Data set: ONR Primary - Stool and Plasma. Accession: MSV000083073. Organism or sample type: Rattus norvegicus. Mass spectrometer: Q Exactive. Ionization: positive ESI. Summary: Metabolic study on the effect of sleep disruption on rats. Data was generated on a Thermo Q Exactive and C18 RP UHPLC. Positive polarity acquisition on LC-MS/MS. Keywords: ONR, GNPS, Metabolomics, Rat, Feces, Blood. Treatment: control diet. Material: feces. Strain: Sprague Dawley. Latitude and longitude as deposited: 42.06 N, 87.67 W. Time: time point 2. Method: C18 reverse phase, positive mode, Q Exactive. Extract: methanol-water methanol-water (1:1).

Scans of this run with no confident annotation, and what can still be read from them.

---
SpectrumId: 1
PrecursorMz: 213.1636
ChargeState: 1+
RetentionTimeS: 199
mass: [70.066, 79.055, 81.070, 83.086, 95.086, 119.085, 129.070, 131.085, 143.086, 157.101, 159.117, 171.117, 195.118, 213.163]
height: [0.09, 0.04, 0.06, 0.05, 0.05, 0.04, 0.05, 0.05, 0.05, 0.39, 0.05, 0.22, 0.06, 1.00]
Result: Losses from the precursor: C3H6 to 171.117, C4H8 to 157.101. Fragments with one fitting formula: 171.117 C13H15+, 159.117 C12H15+, 157.101 C12H13+, 143.086 C11H11+, 129.070 C10H9+, 119.085 C9H11+, 95.086 C7H11+, 83.086 C6H11+, 81.070 C6H9+, 79.055 C6H7+. Formula: undetermined. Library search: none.

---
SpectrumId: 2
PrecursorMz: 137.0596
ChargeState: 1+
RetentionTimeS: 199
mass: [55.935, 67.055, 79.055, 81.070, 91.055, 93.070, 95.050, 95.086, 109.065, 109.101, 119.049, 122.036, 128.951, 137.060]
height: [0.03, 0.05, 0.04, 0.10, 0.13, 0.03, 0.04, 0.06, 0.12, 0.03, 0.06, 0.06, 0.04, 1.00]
label: [null, "C5H7+ loss of C3H2O2", "C6H7+ loss of C2H2O2", "C6H9+ loss of C2O2", "C7H7+ loss of CH2O2", "C7H9+ loss of CO2", "C6H7O+ loss of C2H2O", null, "C7H9O+ loss of CO", null, "C8H7O+ loss of H2O", "C7H6O2+•", null, "C8H9O2+ (precursor)"]
Result: C8H9O2+; most likely C8H8O2 as [M+H]+. No structure assigned.
Candidates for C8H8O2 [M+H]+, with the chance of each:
  4-ethylcyclohexa-3,5-diene-1,2-dione, CCC1=CC(=O)C(=O)C=C1 (0.05)
  3-ethylcyclohexa-3,5-diene-1,2-dione, CCC1=CC=CC(=O)C1=O (0.05)
  2,6-Dimethylbenzoquinone, CC1=CC(=O)C=C(C)C1=O (0.04)
  none of these (0.86)

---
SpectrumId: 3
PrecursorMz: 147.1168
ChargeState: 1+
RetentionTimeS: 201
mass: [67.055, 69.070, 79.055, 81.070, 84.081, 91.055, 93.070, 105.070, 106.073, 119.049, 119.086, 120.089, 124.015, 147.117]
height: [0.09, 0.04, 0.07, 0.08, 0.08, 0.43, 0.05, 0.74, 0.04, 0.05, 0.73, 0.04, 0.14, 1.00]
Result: Losses from the precursor: C2H4 to 119.086, C3H6 to 105.070, C4H8 to 91.055, C5H8 to 79.055. Fragments with one fitting formula: 119.086 C9H11+, 105.070 C8H9+, 93.070 C7H9+, 91.055 C7H7+, 81.070 C6H9+, 79.055 C6H7+, 69.070 C5H9+. Possible markers: 91.055 (benzyl or tropylium). Formula: undetermined. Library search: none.

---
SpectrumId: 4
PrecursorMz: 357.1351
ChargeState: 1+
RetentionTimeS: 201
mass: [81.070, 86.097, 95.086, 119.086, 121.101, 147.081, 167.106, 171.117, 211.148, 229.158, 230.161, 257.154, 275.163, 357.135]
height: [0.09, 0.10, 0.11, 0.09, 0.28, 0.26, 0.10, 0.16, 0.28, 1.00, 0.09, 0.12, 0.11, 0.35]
label: ["C6H9+", null, "C7H11+", "C9H11+", "C9H13+", "C10H11O+", "C10H15O2+", "C13H15+", "C16H19+", "C16H21O+", null, "C17H21O2+ loss of H4O4S", null, "C17H25O6S+ (precursor)"]
Result: C17H25O6S+; most likely C17H24O6S as [M+H]+. No structure assigned.

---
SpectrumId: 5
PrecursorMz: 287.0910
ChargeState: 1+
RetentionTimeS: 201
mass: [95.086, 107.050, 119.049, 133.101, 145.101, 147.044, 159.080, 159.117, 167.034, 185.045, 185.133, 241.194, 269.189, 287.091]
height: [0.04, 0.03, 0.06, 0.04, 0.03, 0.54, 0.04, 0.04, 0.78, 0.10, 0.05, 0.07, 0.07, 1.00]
label: [null, "C7H7O+", "C8H7O+", null, null, "C9H7O2+", "C11H11O+", null, "C8H7O4+", "C8H9O5+", null, null, null, "C16H15O5+ (precursor)"]
Result: [M+H]+ of C16H14O5, probably Sakuranetin, COc1cc(O)c2c(c1)OC(c1ccc(O)cc1)CC2=O. Likely class: Flavonoids.
Candidates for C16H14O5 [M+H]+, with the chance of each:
  Sakuranetin, COc1cc(O)c2c(c1)OC(c1ccc(O)cc1)CC2=O (0.70)
  none of these (0.30)

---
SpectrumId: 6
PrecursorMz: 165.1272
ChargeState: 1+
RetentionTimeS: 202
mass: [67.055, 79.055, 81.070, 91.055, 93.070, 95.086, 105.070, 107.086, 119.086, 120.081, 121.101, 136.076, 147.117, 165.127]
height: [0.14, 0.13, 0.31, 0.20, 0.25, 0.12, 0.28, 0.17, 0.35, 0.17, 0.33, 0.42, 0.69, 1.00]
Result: Losses from the precursor: H2O to 147.117, C2H6O to 119.086. Fragments with one fitting formula: 147.117 C11H15+, 121.101 C9H13+, 120.081 C8H10N+, 119.086 C9H11+, 107.086 C8H11+, 105.070 C8H9+, 95.086 C7H11+, 93.070 C7H9+, 91.055 C7H7+, 81.070 C6H9+. Possible markers: 120.081 (phenylalanine immonium), 91.055 (benzyl or tropylium). Formula: undetermined. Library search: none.

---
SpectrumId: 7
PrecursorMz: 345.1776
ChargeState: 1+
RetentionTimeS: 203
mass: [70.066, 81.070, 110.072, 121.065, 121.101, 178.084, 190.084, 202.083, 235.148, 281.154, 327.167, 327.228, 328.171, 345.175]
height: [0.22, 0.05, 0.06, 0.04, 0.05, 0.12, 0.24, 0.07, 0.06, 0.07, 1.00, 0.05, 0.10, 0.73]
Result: Losses from the precursor: H2O to 327.167. Formula candidates: C20H23F2N2O+ (60% of fragment height). Top candidate: [M+H]+ of C20H22F2N2O. Under C20H23F2N2O+: main product ions: 327.167 C20H21F2N2+, 235.148 C18H19+, 121.101 C9H13+, 121.065 C8H9O+, 81.070 C6H9+, 70.066 C4H8N+. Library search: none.

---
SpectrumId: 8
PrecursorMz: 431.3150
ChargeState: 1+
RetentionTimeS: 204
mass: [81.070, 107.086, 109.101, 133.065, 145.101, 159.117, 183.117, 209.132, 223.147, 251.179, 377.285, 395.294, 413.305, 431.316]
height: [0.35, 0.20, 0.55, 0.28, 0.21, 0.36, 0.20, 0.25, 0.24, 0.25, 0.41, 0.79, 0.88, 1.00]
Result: Losses from the precursor: H2O to 413.305, 2 H2O to 395.294, 3 H2O to 377.285. Fragments with one fitting formula: 159.117 C12H15+, 145.101 C11H13+, 109.101 C8H13+, 107.086 C8H11+, 81.070 C6H9+. Formula: undetermined. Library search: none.

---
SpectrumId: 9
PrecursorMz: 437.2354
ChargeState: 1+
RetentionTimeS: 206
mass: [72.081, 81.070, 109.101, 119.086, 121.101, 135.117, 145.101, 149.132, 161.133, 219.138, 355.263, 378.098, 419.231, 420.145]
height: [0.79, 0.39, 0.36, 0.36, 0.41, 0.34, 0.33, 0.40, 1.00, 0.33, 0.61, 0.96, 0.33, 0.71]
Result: Fragments with one fitting formula: 161.133 C12H17+, 149.132 C11H17+, 145.101 C11H13+, 135.117 C10H15+, 121.101 C9H13+, 119.086 C9H11+, 109.101 C8H13+, 81.070 C6H9+, 72.081 C4H10N+. Formula: undetermined. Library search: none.

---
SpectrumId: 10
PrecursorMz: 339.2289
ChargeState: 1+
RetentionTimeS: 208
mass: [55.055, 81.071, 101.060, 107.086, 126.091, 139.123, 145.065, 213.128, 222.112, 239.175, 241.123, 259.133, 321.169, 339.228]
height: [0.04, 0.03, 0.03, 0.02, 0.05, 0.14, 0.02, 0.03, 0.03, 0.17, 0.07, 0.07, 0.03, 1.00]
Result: Fragments with one fitting formula: 139.123 C8H15N2+, 126.091 C7H12NO+, 107.086 C8H11+, 101.060 C5H9O2+. Formula: undetermined. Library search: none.

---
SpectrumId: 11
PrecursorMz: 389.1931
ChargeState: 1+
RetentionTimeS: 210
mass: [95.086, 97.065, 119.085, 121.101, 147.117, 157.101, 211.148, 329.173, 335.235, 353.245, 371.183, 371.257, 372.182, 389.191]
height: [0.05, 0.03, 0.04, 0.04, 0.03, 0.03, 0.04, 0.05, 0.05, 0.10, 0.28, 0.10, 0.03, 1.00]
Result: Losses from the precursor: H2O to 371.183, C2H4O2 to 329.173. Fragments with one fitting formula: 157.101 C12H13+, 147.117 C11H15+, 121.101 C9H13+, 119.085 C9H11+, 97.065 C6H9O+, 95.086 C7H11+. Formula: undetermined. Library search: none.

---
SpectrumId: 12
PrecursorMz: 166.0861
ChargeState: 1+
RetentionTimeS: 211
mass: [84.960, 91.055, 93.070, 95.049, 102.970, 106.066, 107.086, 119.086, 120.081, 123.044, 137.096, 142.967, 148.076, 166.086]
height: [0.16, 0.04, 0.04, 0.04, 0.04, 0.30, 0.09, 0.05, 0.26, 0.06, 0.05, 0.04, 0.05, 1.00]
label: [null, "C7H7+ loss of C2H5NO2", "C7H9+ loss of C2H3NO2", "C6H7O+ loss of C3H5NO", null, "C7H8N+ loss of C2H4O2", "C8H11+ loss of CHNO2", null, "C8H10N+ loss of CH2O2", "C7H7O2+ loss of C2H5N", null, null, "C9H10NO+ loss of H2O", "C9H12NO2+ (precursor)"]
Result: C9H12NO2+; most likely C9H11NO2 as [M+H]+. No structure assigned.
Candidates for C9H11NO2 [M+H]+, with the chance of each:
  3-(4-Aminophenyl)propionic acid, Nc1ccc(CCC(=O)O)cc1 (0.17)
  none of these (0.83)

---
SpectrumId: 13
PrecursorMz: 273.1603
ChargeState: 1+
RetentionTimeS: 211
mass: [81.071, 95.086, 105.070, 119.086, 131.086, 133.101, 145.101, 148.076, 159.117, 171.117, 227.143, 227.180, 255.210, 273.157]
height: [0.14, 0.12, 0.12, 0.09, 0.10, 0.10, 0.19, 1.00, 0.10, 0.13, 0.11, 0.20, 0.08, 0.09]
label: ["C6H9+", "C7H11+", "C8H9+", "C9H11+", "C10H11+", "C10H13+", "C11H13+", "C9H10NO+", "C12H15+", "C13H15+", null, null, null, null]
Result: Best ion formula, uncertain: C16H21N2O2+. This scan alone may not settle the call.

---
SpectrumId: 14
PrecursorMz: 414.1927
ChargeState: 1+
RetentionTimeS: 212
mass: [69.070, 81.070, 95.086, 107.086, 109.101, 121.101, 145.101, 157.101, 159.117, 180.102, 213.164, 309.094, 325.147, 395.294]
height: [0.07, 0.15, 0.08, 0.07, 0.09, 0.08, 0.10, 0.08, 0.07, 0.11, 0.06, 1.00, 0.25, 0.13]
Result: Fragments with one fitting formula: 159.117 C12H15+, 157.101 C12H13+, 145.101 C11H13+, 121.101 C9H13+, 109.101 C8H13+, 107.086 C8H11+, 95.086 C7H11+, 81.070 C6H9+, 69.070 C5H9+. Formula: undetermined. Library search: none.

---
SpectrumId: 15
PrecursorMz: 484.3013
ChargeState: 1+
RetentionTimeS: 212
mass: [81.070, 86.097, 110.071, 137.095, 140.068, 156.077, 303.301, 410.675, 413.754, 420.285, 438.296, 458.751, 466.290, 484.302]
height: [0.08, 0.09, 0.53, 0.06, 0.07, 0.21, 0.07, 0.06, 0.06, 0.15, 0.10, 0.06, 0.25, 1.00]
label: ["C6H9+", "C5H12N+", "C5H8N3+", "C9H13O+", null, "C6H10N3O2+", null, null, null, "C23H38N3O4+ loss of CH2O2 + H2O", "C23H40N3O5+ loss of CH2O2", null, null, "C24H42N3O7+ (precursor)"]
Result: C24H42N3O7+; most likely C24H41N3O7 as [M+H]+. No structure assigned. Likely class: Carboxylic acids and derivatives. This scan alone may not settle the call.

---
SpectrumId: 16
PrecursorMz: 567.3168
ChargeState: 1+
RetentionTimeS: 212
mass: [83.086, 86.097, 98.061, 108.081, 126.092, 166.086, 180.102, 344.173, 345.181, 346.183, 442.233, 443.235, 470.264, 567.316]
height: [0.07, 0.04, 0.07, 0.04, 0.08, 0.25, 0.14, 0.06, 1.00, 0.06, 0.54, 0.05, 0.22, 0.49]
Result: Fragments with one fitting formula: 126.092 C7H12NO+, 98.061 C5H8NO+, 83.086 C6H11+. Formula: undetermined. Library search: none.

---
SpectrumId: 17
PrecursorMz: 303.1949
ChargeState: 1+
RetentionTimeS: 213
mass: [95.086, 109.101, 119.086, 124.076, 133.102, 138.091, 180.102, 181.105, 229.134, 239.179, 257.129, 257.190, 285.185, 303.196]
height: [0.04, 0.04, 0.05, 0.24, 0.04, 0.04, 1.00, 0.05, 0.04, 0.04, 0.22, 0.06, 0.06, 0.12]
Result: Best ion formula, uncertain: C19H27O3+. Some main peaks are unassigned, so the spectrum may be mixed.

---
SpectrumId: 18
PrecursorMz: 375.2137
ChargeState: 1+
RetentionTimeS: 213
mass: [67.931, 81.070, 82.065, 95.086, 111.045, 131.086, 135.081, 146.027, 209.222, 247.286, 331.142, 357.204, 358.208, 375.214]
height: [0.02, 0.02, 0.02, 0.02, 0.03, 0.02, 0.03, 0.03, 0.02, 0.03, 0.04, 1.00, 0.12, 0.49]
label: [null, null, null, null, null, null, null, null, null, null, null, "C20H30NaO4+ loss of H2O", null, "C20H32NaO5+ (precursor)"]
Result: Tentatively Prostaglandin E2, CCCCCC(O)C=CC1C(O)CC(=O)C1CC=CCCCC(=O)O or a related isomer (C20H32O5, [M+Na]+).
Candidates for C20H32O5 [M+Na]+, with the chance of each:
  Prostaglandin E2, CCCCCC(O)C=CC1C(O)CC(=O)C1CC=CCCCC(=O)O (0.38)
  PGI2, CCCCCC(O)C=CC1C(O)CC2OC(=CCCCC(=O)O)CC21 (0.27)
  Prostaglandin H2, CCCCCC(O)C=CC1C2CC(OO2)C1CC=CCCCC(=O)O (0.08)
  none of these (0.27)

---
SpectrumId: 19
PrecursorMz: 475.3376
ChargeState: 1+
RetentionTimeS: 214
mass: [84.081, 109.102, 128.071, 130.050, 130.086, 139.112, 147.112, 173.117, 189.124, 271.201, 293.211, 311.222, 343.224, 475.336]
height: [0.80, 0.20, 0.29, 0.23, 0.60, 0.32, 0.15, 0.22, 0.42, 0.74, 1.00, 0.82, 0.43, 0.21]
label: ["C5H10N+", "C8H13+", "C6H10NO2+", "C5H8NO3+", "C6H12NO2+", "C9H15O+", "C6H15N2O2+", "C9H17O3+", "C8H17N2O3+", "C14H27N2O3+", null, "C18H31O4+", "C17H31N2O5+", "C24H47N2O7+ (precursor)"]
Result: Best ion formula, uncertain: C24H47N2O7+.

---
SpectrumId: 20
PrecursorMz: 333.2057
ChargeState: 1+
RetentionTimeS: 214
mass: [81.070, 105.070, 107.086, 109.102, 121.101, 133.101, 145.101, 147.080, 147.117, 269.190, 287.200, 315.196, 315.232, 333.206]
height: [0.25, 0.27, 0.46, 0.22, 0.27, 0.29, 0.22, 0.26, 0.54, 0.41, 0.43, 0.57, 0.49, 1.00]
label: ["C6H9+", "C8H9+", "C8H11+", "C8H13+", "C9H13+", "C10H13+", "C11H13+", "C10H11O+", "C11H15+", "C19H25O+ loss of CH2O2 + H2O", "C19H27O2+ loss of CH2O2", "C20H27O3+ loss of H2O", null, "C20H29O4+ (precursor)"]
Result: C20H29O4+; most likely C20H28O4 as [M+H]+. No structure assigned.

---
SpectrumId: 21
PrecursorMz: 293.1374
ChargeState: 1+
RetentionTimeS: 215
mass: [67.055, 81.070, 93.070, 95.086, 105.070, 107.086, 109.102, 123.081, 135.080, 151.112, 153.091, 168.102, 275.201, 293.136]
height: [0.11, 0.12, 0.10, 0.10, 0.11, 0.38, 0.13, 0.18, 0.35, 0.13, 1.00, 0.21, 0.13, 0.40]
label: ["C5H7+", "C6H9+", "C7H9+", "C7H11+", "C8H9+", "C8H11+", "C8H13+", "C8H11O+", "C9H11O+", "C10H15O+", "C9H13O2+", null, null, "C16H21O5+ (precursor)"]
Result: C16H21O5+; most likely C16H20O5 as [M+H]+. No structure assigned.

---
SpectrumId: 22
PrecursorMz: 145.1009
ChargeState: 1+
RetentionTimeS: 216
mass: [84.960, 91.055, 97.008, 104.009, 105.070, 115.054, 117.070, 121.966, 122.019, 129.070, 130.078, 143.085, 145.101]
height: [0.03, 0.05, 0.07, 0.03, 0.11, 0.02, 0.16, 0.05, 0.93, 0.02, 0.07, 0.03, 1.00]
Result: Ion formula C11H13+; adduct and structure open.

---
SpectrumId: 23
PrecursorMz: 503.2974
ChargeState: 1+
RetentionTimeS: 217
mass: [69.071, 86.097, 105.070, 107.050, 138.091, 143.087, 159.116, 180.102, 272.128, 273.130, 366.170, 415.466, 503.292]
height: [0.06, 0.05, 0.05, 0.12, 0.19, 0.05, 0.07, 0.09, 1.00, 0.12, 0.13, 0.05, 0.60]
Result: Fragments with one fitting formula: 138.091 C8H12NO+, 107.050 C7H7O+, 105.070 C8H9+, 86.097 C5H12N+. Formula: undetermined. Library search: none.

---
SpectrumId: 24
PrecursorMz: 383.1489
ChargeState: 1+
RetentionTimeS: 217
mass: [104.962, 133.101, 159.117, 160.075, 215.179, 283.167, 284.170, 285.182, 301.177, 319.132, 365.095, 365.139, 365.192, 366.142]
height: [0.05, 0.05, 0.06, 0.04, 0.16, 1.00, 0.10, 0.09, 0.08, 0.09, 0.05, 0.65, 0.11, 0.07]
label: ["H2NaO3S+", "C10H13+", "C12H15+", null, "C16H23+", null, null, "C17H26NaO2+ loss of H2O4S", "C17H26NaO3+ loss of H2O3S", null, null, "C17H26NaO5S+ loss of H2O", null, null]
Result: Best ion formula, uncertain: C17H28NaO6S+.

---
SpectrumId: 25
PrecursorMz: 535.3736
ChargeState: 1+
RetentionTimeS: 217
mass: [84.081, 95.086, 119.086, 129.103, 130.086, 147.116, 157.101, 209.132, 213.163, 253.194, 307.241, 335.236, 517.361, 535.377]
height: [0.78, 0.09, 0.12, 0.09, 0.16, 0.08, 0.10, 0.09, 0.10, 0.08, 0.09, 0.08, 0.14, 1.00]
label: ["C5H10N+", "C7H11+", "C9H11+", "C6H13N2O+", "C6H12NO2+", null, "C12H13+", "C16H17+", "C16H21+", null, null, null, null, "C30H51N2O6+ (precursor)"]
Result: C30H51N2O6+; most likely C30H50N2O6 as [M+H]+. No structure assigned. Likely class: Steroids and steroid derivatives.
Candidates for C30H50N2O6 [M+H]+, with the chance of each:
  CC(C=CC(=O)NC(CCCCN)C(=O)O)C1CCC2C3C(O)C(O)C4CC(O)CCC4(C)C3CCC12C (in silico) (0.10)
  CC(=CCC(=O)NC(CCCCN)C(=O)O)C1CCC2C3C(O)CC4CC(O)CCC4(C)C3CC(O)C12C (in silico) (0.03)
  none of these (0.87)

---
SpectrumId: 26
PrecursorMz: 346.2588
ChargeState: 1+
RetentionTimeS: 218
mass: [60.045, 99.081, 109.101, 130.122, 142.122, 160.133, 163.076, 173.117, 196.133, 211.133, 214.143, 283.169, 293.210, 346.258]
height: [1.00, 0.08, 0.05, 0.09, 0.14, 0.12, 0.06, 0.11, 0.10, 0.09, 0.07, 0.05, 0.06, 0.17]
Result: Fragments with one fitting formula: 173.117 C9H17O3+, 142.122 C8H16NO+, 130.122 C7H16NO+, 109.101 C8H13+, 99.081 C6H11O+. Formula: undetermined. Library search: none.

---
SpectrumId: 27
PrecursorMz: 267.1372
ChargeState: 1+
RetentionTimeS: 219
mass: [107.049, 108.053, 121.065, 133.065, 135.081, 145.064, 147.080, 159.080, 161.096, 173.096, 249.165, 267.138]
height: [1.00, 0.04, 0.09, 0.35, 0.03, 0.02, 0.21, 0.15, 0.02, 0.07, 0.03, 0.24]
label: ["C7H7O+", null, "C8H9O+", "C9H9O+", null, null, "C10H11O+", "C11H11O+", null, "C12H13O+ loss of C6H6O", null, "C18H19O2+ (precursor)"]
Result: C18H19O2+; most likely C18H18O2 as [M+H]+. No structure assigned.
Candidates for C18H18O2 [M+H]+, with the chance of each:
  4b,5,6,10b,11,12-hexahydrochrysene-2,8-diol, Oc1ccc2c(c1)CCC1c3ccc(O)cc3CCC21 (0.08)
  Oc1ccc2c(c1)CCC1(C2)Cc2ccc(O)cc2C1 (0.05)
  Oc1ccc2c(c1)CC1(CC2)Cc2ccc(O)cc2C1 (0.04)
  none of these (0.83)

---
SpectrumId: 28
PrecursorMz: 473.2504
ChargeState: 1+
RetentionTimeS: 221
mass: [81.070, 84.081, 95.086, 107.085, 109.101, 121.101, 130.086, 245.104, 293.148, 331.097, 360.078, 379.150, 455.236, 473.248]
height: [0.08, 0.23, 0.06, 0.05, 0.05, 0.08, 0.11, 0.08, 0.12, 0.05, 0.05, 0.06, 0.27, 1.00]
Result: Fragments with one fitting formula: 130.086 C6H12NO2+, 121.101 C9H13+, 109.101 C8H13+, 107.085 C8H11+, 95.086 C7H11+, 84.081 C5H10N+, 81.070 C6H9+. Possible markers: 84.081 (lysine or pipecolate immonium). Formula: undetermined. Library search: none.

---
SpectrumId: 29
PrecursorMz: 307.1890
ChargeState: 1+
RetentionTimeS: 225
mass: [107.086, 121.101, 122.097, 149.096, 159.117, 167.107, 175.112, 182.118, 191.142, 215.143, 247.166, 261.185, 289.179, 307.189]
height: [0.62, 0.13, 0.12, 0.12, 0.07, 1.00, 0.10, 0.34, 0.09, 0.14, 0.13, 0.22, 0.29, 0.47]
label: ["C8H11+", "C9H13+", null, "C10H13O+", "C12H15+", "C10H15O2+", "C12H15O+", null, null, "C15H19O+ loss of C3H8O3", null, "C17H25O2+ loss of CH2O2", null, "C18H27O4+ (precursor)"]
Result: Best ion formula, uncertain: C18H27O4+.
